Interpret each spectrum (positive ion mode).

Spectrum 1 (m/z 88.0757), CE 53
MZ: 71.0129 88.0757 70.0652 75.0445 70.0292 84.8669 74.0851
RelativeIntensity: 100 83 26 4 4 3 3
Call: Composition C4H10NO+; not identified further. A better scan would help confirm this. The spectrum may be mixed. RT = 1773 s

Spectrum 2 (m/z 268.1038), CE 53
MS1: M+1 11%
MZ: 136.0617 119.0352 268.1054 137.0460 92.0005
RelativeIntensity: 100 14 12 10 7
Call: Losses from the precursor: C5H8O4 to 136.0617. Likely Adenosine, Nc1ncnc2c1ncn2C1OC(CO)C(O)C1O (C10H13N5O4, [M+H]+). Likely class: Purine nucleosides. RT = 1773 s.
Structure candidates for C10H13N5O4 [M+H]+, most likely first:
Adenosine, Nc1ncnc2c1ncn2C1OC(CO)C(O)C1O, p=0.84
not listed, p=0.16

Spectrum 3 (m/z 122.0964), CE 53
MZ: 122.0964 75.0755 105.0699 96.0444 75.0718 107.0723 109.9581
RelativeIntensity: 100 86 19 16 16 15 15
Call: C8H12N+; most likely C8H11N as [M+H]+. No structure assigned. The spectrum may be mixed. RT = 1774 s

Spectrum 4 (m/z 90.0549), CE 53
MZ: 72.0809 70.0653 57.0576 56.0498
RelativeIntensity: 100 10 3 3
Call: Composition C3H8NO2+; not identified further. Some main peaks are unassigned, so the spectrum may be mixed. The spectrum may be mixed. RT = 1776 s

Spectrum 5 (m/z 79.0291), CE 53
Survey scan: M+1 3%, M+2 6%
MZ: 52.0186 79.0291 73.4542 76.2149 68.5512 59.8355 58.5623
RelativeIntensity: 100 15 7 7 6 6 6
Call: Losses from the precursor: HCN to 52.0186. Composition C4H3N2+; not identified further. A better scan would help confirm this. RT = 1776 s

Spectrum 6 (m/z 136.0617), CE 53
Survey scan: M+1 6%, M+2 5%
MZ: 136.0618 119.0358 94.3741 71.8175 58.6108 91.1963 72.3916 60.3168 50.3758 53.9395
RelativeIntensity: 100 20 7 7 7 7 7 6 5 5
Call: Losses from the precursor: NH3 to 119.0358. Composition C5H6N5+; not identified further. A better scan would help confirm this. RT = 1776 s

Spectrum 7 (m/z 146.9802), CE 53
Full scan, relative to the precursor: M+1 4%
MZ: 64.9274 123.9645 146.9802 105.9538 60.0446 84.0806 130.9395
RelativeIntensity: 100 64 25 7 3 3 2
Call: Likely inorganic or metal-containing ion. RT = 1779 s

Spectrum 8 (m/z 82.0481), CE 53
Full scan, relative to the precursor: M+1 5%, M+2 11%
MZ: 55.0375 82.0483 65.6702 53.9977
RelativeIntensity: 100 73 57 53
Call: Losses from the precursor: HCN to 55.0375. Composition C4H5N2+; not identified further. What was isolated is the M+1 isotope of that ion. RT = 1779 s

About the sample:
Sample origin: Mus musculus
Acquired on: Thermo Q Exactive Orbitrap
Preparation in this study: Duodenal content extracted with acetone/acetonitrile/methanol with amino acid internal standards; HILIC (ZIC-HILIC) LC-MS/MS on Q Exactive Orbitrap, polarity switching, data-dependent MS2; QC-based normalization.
Time: 4 h after injection
Material: duodenum intestinal content
Treatment: vehicle (saline)
Run details: chromatography: HILIC; Merck SeQuant ZIC-HILIC (150 x 2.1 mm, 5 µm); treatment group: Vehicle
Dataset: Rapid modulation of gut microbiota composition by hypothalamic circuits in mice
